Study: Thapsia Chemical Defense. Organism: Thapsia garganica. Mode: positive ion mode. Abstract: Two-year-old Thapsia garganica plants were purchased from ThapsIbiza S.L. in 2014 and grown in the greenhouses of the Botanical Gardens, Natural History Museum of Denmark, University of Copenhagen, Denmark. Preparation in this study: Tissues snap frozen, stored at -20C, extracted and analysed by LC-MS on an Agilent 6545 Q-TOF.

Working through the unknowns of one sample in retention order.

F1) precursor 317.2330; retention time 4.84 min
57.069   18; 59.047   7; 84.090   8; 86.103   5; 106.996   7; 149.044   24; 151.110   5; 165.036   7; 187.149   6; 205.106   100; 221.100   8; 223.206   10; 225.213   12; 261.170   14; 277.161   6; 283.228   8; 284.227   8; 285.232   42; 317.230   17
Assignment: Losses from the precursor: C4H8 to 261.170. Small ions: 57.069 C4H9+.

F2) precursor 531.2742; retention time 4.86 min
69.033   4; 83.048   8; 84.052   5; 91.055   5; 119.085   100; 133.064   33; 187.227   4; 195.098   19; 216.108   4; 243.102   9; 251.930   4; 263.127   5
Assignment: Ion formula probably C33H39O6+. This ion alone may not settle the call.
Peaks: 69.033 C4H5O+ | 91.055 C7H7+ | 119.085 C9H11+ | 133.064 C9H9O+ | 243.102 C15H15O3+ | 263.127 C15H19O4+

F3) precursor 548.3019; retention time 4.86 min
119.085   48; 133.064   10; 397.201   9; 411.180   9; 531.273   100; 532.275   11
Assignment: Likely formula C33H38O6 ([M+NH4]+, ion C33H42NO6+).
Peaks: 119.085 C9H11+ | 133.064 C9H9O+ | 397.201 C24H29O5+ (C9H13NO lost) | 411.180 C24H27O6+ (C9H15N lost) | 531.273 C33H39O6+ (NH3 lost)

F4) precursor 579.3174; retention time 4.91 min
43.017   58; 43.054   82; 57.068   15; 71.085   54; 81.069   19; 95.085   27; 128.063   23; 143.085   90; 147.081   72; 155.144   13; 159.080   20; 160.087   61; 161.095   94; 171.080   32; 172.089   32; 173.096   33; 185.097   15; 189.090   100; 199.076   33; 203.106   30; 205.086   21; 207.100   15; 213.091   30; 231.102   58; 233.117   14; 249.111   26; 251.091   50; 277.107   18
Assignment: Ion formula probably C31H47O10+. A better scan would help confirm this.
Peaks: 43.017 C2H3O+ | 43.054 C3H7+ | 71.085 C5H11+ | 95.085 C7H11+ | 128.063 C10H8+• | 143.085 C11H11+ | 147.081 C10H11O+ | 155.144 C10H19O+ | 159.080 C11H11O+ | 160.087 C11H12O+• | 161.095 C11H13O+ | 171.080 C12H11O+ | 172.089 C12H12O+• | 173.096 C12H13O+ | 189.090 C12H13O2+ | 203.106 C13H15O2+ | 205.086 C12H13O3+ | 207.100 C12H15O3+ | 213.091 C14H13O2+ | 231.102 C14H15O3+ | 233.117 C14H17O3+ | 249.111 C14H17O4+ | 251.091 C13H15O5+ | 277.107 C15H17O5+

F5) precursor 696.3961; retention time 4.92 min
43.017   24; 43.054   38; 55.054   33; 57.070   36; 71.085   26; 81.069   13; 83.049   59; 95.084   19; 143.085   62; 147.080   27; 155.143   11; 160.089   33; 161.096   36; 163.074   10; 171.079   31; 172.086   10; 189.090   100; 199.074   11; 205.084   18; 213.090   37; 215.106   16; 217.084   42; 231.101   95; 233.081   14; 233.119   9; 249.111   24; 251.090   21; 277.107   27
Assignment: [M+NH4]+ of C36H54O12; a weak lead is CC=C(C)C(=O)OC1C(C)=C2C(C1OC(=O)CCCCCCC)C(C)(OC(=O)CCC)CC(OC(=O)CCC)C1(O)C2OC(=O)C1(C)O or something close to it. Class: Carboxylic acids and derivatives.
Peaks: 43.017 C2H3O+ | 43.054 C3H7+ | 55.054 C4H7+ | 57.070 C4H9+ | 71.085 C5H11+ | 81.069 C6H9+ | 83.049 C5H7O+ | 143.085 C11H11+ | 147.080 C10H11O+ | 155.143 C10H19O+ | 160.089 C11H12O+• | 161.096 C11H13O+ | 171.079 C12H11O+ | 189.090 C12H13O2+ | 213.090 C14H13O2+ | 215.106 C14H15O2+ | 217.084 C13H13O3+ | 231.101 C14H15O3+ | 233.081 C13H13O4+ | 249.111 C14H17O4+ | 251.090 C13H15O5+ | 277.107 C15H17O5+
Possible structures for C36H54O12 [M+NH4]+ (probability): CC=C(C)C(=O)OC1C(C)=C2C(C1OC(=O)CCCCCCC)C(C)(OC(=O)CCC)CC(OC(=O)CCC)C1(O)C2OC(=O)C1(C)O, p=0.23 | other, p=0.77

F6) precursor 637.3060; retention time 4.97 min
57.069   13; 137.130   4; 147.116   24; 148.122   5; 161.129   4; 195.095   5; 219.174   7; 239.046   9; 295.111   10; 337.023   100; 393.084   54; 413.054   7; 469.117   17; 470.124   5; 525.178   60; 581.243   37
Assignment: Tentatively CC(C)(C)c1ccc(OP2(=O)OCC3(CO2)COP(=O)(Oc2ccc(C(C)(C)C)cc2C(C)(C)C)OC3)c(C(C)(C)C)c1 (C33H50O8P2, [M+H]+).
Peaks: 147.116 C11H15+ | 219.174 C15H23O+ | 239.046 C11H12O4P+ | 295.111 C22H15O+ | 337.023 C11H15O8P2+ | 393.084 C15H23O8P2+ | 413.054 C17H19O8P2+ | 469.117 C21H27O8P2+ (C12H24 lost) | 525.178 C25H35O8P2+ (C8H16 lost) | 581.243 C29H43O8P2+ (C4H8 lost)
Possible structures for C33H50O8P2 [M+H]+ (probability): CC(C)(C)c1ccc(OP2(=O)OCC3(CO2)COP(=O)(Oc2ccc(C(C)(C)C)cc2C(C)(C)C)OC3)c(C(C)(C)C)c1, p=0.63 | other, p=0.37

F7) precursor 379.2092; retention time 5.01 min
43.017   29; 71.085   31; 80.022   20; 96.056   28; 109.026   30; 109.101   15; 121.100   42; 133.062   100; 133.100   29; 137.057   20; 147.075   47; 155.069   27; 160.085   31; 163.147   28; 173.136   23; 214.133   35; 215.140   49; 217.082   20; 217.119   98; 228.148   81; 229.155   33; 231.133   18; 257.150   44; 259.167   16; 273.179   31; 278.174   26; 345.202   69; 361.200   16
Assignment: Likely formula C19H32O6 ([M+Na]+, ion C19H32NaO6+). A better scan would help confirm this.
Peaks: 43.017 C2H3O+ | 71.085 C5H11+ | 109.026 C4H6NaO2+ | 109.101 C8H13+ | 121.100 C9H13+ | 133.062 C7H10NaO+ | 133.100 C10H13+ | 137.057 C6H10NaO2+ | 214.133 C13H19NaO+• | 215.140 C13H20NaO+ (C6H12O5 lost) | 217.082 C11H14NaO3+ (C8H18O3 lost) | 217.119 C12H18NaO2+ (C7H14O4 lost) | 228.148 C14H21NaO+• | 229.155 C14H22NaO+ (C5H10O5 lost) | 257.150 C15H22NaO2+ (C4H10O4 lost) | 259.167 C15H24NaO2+ (C4H8O4 lost) | 361.200 C19H30NaO5+ (H2O lost)

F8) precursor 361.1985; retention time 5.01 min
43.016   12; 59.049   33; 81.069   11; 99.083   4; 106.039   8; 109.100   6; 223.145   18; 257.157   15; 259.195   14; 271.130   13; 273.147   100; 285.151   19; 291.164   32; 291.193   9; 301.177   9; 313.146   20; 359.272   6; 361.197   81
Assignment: Ion formula probably C19H30NaO5+.
Peaks: 59.049 C3H7O+ | 81.069 C6H9+ | 109.100 C8H13+ | 271.130 C15H20NaO3+ (C4H10O2 lost) | 291.193 C16H28NaO3+ (C3H2O2 lost) | 301.177 C17H26NaO3+ (C2H4O2 lost) | 361.197 C19H30NaO5+ (precursor)

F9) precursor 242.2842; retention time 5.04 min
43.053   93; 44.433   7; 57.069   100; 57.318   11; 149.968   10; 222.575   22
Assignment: The ion is C16H36N+.

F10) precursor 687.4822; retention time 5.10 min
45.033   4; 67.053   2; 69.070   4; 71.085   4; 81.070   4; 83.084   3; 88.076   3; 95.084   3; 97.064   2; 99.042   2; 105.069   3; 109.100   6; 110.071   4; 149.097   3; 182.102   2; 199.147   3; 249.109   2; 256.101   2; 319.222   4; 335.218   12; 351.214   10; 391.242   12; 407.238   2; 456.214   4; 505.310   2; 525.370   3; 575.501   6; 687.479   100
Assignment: Small ions: 149.097 C10H13O+, 110.071 C5H8N3+, 109.100 C8H13+, 105.069 C8H9+, 81.070 C6H9+, 71.085 C5H11+, 69.070 C5H9+, 45.033 C2H5O+. Possible markers: 110.071 (histidine immonium).

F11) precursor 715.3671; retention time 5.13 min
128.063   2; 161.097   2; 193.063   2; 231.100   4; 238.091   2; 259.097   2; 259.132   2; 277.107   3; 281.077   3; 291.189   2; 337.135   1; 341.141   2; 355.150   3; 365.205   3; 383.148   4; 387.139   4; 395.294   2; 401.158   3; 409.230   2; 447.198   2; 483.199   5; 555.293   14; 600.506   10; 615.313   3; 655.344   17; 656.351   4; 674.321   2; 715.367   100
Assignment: Ion formula probably C37H56NaO12+.
Peaks: 161.097 C11H13O+ | 193.063 C12H10NaO+ | 259.097 C15H15O4+ | 259.132 C16H19O3+ | 277.107 C15H17O5+ | 281.077 C15H14NaO4+ | 355.150 C19H24NaO5+ | 383.148 C22H23O6+ | 395.294 C27H39O2+ | 401.158 C22H25O7+ | 483.199 C25H32NaO8+ | 655.344 C35H52NaO10+ (C2H4O2 lost) | 715.367 C37H56NaO12+ (precursor)

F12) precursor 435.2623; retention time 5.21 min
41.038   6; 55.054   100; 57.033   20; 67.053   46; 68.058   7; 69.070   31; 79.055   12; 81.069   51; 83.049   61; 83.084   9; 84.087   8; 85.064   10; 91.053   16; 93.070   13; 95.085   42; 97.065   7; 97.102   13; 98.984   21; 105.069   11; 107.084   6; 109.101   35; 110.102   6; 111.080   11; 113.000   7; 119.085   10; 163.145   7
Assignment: Small ions: 119.085 C9H11+, 109.101 C8H13+, 105.069 C8H9+, 97.065 C6H9O+, 95.085 C7H11+, 93.070 C7H9+, 83.049 C5H7O+, 81.069 C6H9+, 79.055 C6H7+, 69.070 C5H9+, 67.053 C5H7+, 57.033 C3H5O+, 55.054 C4H7+, 41.038 C3H5+.

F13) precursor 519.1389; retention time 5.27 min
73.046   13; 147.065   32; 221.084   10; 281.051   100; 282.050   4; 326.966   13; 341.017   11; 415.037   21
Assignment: Likely siloxane background ion.

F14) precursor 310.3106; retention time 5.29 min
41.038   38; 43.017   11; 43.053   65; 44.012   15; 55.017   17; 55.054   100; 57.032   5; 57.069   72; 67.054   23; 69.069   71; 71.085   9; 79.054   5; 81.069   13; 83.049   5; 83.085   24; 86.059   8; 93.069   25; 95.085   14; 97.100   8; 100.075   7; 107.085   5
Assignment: Tentatively the lipid FA 20:1 amide (C20H39NO, [M+H]+).
Peaks: 41.038 C3H5+ | 43.017 C2H3O+ | 43.053 C3H7+ | 44.012 CH2NO+ | 55.017 C3H3O+ | 55.054 C4H7+ | 57.032 C3H5O+ | 57.069 C4H9+ | 67.054 C5H7+ | 69.069 C5H9+ | 71.085 C5H11+ | 79.054 C6H7+ | 81.069 C6H9+ | 83.049 C5H7O+ | 83.085 C6H11+ | 86.059 C4H8NO+ | 93.069 C7H9+ | 95.085 C7H11+ | 97.100 C7H13+ | 100.075 C5H10NO+ | 107.085 C8H11+

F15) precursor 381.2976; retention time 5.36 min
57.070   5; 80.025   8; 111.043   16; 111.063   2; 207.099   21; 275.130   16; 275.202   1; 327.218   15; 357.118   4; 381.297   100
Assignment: The ion is C21H42NaO4+. This ion alone may not settle the call.

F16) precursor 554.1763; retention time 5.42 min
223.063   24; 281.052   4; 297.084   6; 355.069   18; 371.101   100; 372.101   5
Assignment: Likely siloxane background ion.

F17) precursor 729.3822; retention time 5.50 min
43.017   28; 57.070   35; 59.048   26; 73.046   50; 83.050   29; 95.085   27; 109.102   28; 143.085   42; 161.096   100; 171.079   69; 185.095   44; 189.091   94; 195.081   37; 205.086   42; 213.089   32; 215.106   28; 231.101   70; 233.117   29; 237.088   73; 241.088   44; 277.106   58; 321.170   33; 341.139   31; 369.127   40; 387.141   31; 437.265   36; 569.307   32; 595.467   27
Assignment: Ion formula probably C38H58NaO12+. A better scan would help confirm this.
Peaks: 43.017 C2H3O+ | 57.070 C4H9+ | 59.048 C3H7O+ | 95.085 C7H11+ | 143.085 C11H11+ | 161.096 C11H13O+ | 185.095 C13H13O+ | 189.091 C12H13O2+ | 205.086 C12H13O3+ | 213.089 C12H14NaO2+ | 215.106 C14H15O2+ | 231.101 C14H15O3+ | 233.117 C14H17O3+ | 237.088 C14H14NaO2+ | 277.106 C15H17O5+ | 321.170 C18H25O5+ | 341.139 C20H21O5+ | 369.127 C28H17O+

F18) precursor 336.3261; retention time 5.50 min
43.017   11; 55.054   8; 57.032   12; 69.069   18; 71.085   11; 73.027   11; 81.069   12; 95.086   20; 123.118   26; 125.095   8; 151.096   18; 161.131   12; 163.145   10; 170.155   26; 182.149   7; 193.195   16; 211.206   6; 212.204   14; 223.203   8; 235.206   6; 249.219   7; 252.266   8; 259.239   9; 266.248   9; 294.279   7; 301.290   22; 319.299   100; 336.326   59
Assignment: Ion formula probably C22H42NO+.
Peaks: 43.017 C2H3O+ | 55.054 C4H7+ | 69.069 C5H9+ | 71.085 C5H11+ | 81.069 C6H9+ | 95.086 C7H11+ | 125.095 C8H13O+ | 161.131 C12H17+ (C10H25NO lost) | 193.195 C14H25+ (C8H17NO lost) | 235.206 C16H27O+ (C6H15N lost) | 266.248 C17H32NO+ (C5H10 lost) | 294.279 C19H36NO+ (C3H6 lost) | 301.290 C22H37+ (H2O + NH3 lost) | 319.299 C22H39O+ (NH3 lost) | 336.326 C22H42NO+ (precursor)

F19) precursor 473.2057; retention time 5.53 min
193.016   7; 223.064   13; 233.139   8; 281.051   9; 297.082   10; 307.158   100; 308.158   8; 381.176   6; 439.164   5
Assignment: Tentative formulas, best first: C20H33N4O7S+, score 0.14.
